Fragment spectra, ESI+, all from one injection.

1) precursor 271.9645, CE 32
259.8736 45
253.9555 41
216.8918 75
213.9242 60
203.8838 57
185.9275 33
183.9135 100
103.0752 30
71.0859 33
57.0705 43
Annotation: Likely inorganic or metal-containing ion. The spectrum may be mixed. tR 3 s.

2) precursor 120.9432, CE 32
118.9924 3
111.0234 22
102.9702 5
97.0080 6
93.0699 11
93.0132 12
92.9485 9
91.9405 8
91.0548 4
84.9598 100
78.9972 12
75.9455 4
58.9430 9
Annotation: Likely inorganic or metal-containing ion. The spectrum may be mixed. tR 8 s.

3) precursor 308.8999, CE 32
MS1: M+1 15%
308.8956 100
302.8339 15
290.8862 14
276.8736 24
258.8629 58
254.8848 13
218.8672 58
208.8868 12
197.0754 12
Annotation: Likely inorganic or metal-containing ion. tR 10 s.

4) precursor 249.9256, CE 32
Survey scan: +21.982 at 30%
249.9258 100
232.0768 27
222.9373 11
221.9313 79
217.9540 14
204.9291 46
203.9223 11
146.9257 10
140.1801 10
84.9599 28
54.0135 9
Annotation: Likely inorganic or metal-containing ion. tR 30 s.

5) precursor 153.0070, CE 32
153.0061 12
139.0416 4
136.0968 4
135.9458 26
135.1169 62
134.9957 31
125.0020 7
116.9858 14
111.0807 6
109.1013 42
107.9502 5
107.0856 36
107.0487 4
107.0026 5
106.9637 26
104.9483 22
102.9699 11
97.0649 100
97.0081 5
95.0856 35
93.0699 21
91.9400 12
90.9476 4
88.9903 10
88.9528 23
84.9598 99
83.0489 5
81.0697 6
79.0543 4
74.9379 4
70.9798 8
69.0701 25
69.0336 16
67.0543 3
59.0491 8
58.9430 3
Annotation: Losses from the precursor: H2O to 134.9957. No confident formula. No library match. The spectrum may be mixed. tR 32 s.

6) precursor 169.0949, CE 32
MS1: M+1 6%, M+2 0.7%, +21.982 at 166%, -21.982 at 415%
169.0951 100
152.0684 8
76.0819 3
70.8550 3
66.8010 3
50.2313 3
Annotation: Losses from the precursor: NH3 to 152.0684. The ion is C6H14N2NaO2+. A better scan would help confirm this. tR 32 s.

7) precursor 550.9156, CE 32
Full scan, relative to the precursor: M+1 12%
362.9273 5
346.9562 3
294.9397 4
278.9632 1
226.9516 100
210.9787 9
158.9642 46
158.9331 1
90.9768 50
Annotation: Likely inorganic or metal-containing ion. tR 34 s.

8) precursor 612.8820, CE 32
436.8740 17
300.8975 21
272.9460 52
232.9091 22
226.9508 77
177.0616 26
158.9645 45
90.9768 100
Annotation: Likely inorganic or metal-containing ion. tR 35 s.

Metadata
Sample origin: Homo sapiens
Mass spectrometer: Thermo Q Exactive HF-X Orbitrap
Preparation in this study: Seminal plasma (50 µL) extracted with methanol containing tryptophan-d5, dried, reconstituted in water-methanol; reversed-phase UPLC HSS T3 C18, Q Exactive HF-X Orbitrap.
Run type: standard
Material: NIST SRM 1950 blood plasma
Sample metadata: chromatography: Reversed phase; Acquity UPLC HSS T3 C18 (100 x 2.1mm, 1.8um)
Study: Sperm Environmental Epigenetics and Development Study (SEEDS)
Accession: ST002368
